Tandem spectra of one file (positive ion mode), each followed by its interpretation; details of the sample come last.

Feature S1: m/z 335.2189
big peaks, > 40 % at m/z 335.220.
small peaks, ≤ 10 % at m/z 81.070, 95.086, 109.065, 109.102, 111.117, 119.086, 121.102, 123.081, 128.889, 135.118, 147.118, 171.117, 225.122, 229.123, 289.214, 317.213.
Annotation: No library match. No formula scored well. Low-mass fragments fit 123.081 C8H11O+, 119.086 C9H11+, 111.117 C8H15+, 109.102 C8H13+, 109.065 C7H9O+, 95.086 C7H11+, 81.070 C6H9+. RT 10.5 min.

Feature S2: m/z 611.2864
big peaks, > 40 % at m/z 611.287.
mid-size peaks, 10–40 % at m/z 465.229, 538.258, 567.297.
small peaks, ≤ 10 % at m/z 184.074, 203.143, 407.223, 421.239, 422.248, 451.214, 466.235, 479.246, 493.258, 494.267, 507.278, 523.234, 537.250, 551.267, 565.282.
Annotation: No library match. No formula scored well. RT 10.5 min.

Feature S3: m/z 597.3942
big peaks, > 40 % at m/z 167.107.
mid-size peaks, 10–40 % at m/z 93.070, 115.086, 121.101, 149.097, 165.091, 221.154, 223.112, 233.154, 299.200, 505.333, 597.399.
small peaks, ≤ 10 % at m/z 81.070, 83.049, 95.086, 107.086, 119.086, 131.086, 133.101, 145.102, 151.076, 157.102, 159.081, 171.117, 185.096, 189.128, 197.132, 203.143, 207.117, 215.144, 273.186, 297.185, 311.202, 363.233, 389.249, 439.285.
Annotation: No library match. No formula scored well. Low-mass fragments fit 171.117 C13H15+, 167.107 C10H15O2+, 165.091 C10H13O2+, 157.102 C12H13+, 151.076 C9H11O2+, 149.097 C10H13O+, 131.086 C10H11+, 121.101 C9H13+, 119.086 C9H11+, 115.086 C5H11N2O+, 107.086 C8H11+, 95.086 C7H11+, 93.070 C7H9+. RT 10.5 min.

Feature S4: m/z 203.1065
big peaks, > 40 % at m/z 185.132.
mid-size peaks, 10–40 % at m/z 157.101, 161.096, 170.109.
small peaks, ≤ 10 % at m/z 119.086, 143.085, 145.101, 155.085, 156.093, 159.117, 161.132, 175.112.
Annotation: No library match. No formula scored well. Low-mass fragments fit 157.101 C12H13+, 119.086 C9H11+. RT 10.4 min.

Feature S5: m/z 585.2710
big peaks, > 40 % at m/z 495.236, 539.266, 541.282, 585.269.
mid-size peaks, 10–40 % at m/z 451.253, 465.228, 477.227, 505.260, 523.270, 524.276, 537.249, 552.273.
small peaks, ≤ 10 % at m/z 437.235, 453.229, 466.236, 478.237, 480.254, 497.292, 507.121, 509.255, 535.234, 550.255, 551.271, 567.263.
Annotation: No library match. No formula scored well. RT 10.4 min.

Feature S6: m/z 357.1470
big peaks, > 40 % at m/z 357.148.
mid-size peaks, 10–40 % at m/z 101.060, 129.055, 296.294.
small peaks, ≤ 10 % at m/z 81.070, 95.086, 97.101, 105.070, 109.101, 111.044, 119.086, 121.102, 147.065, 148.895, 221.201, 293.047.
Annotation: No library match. No formula scored well. Low-mass fragments fit 147.065 C6H11O4+, 129.055 C6H9O3+, 121.102 C9H13+, 111.044 C6H7O2+, 109.101 C8H13+, 105.070 C8H9+, 101.060 C5H9O2+, 97.101 C7H13+, 95.086 C7H11+, 81.070 C6H9+. RT 10.5 min.

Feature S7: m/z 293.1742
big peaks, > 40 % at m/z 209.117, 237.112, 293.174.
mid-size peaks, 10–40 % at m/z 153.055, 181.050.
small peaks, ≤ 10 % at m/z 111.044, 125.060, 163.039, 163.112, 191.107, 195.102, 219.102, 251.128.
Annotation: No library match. No formula scored well. Low-mass fragments fit 153.055 C8H9O3+, 111.044 C6H7O2+. RT 10.4 min.

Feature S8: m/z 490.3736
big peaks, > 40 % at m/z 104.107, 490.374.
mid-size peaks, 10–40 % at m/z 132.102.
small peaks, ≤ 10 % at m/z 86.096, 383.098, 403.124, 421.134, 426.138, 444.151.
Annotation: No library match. No formula scored well. Low-mass fragments fit 132.102 C6H14NO2+, 104.107 C5H14NO+. RT 10.5 min.

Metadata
Source given for the study: environmental samples
Mass spectrometer: Q Exactive
Sample: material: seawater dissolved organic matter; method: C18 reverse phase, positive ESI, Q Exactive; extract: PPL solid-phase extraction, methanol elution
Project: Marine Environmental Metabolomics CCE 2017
